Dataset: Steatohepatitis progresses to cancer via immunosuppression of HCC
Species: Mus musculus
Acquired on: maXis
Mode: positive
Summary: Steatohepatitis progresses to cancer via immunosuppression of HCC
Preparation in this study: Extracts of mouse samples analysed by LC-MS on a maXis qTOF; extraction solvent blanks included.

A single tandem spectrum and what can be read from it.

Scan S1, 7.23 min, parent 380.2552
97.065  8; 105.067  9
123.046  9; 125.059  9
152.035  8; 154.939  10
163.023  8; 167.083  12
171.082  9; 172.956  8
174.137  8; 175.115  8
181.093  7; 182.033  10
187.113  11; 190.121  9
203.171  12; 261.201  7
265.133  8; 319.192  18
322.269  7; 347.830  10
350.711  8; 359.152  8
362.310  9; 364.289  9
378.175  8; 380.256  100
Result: Ion formula probably C20H39KNO3+. This ion alone may not settle the call.
